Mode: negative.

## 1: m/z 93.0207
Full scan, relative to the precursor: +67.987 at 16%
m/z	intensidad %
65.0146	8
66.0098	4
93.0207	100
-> Ion C3HN4-, likely [M-H]- of C3H2N4; structure open. Eluted at 4.1 min. Collision energy 33.

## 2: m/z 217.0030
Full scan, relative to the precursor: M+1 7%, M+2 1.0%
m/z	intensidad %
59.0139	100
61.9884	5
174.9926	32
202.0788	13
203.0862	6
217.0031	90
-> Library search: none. Tentative formulas, best first: C4H11O6P2- 0.24; C5H5N4O4S- 0.11. Precursor loses C2H2O to 174.9926. Low-mass fragments fit 59.0139 C2H3O2-. Eluted at 4.1 min. Collision energy 33.

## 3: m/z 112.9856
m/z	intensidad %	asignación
68.9957	100	CF3- (loss of CO2)
112.9856	29	C2F3O2- (precursor)
-> Tentatively Trifluoroacetic acid, O=C(O)C(F)(F)F (C2HF3O2, [M-H]-). Likely class: Carboxylic acids and derivatives. Eluted at 4.1 min. Collision energy 33.
Possible structures for C2HF3O2 [M-H]- (probability): Trifluoroacetic acid, O=C(O)C(F)(F)F (0.54); other (0.46)

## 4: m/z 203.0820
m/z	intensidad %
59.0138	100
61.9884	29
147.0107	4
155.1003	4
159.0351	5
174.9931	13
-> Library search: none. Tentative formulas, best first: C11H11N2O2- 0.22. Low-mass fragments fit 59.0138 C2H3O2-. The spectrum may be mixed. Eluted at 4.1 min. Collision energy 33.

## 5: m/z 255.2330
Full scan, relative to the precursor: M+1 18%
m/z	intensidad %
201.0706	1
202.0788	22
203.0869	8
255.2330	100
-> Ion C16H31O2-, likely [M-H]- of C16H32O2; structure open. Eluted at 4.2 min. Collision energy 33.

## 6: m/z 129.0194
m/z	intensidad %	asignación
57.0347	100	C3H5O- (loss of C2O3)
61.0841	27
61.9884	71
65.0745	22
67.0192	62	C4H3O- (loss of CH2O3)
85.0295	35	C4H5O2- (loss of CO2)
109.0942	21
110.0347	26
129.0194	100	C5H5O4- (precursor)
-> The ion is C5H5O4-. This scan alone may not settle the call. Eluted at 4.2 min. Collision energy 33.

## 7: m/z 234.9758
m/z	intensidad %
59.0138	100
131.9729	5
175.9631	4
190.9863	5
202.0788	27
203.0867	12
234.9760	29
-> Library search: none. Tentative formulas, best first: C6H4ClN2O6- 0.09. Low-mass fragments fit 59.0138 C2H3O2-. Eluted at 4.2 min. Collision energy 33.

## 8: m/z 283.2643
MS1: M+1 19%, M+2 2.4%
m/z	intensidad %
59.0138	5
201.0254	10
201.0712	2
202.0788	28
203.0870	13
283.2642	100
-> Ion C18H35O2-, likely [M-H]- of C18H36O2; structure open. Eluted at 4.2 min. Collision energy 33.

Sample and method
Instrument: Thermo Orbitrap Exploris 120
Study design: Tests whether loss of TIGAR in intestinal epithelium changes glycolysis and pentose phosphate pathway metabolites in mouse colon. Colon tissue from floxed control and epithelium-specific TIGAR knockout mice was compared with and without DSS-induced colitis, 3 mice per group.
Sample metadata: run type: pooled QC; chromatography: HILIC; ACQUITY UPLC BEH Amide (150 x 2.1 mm, 1.7 μm); material: Colon
Title: The colon tissues from TIGARf/f mice,DSS-induced TIGARf/f mice,TIGARf/fVil1-Cre mice and DSS-induced TIGARf/fVil1-Cre mice
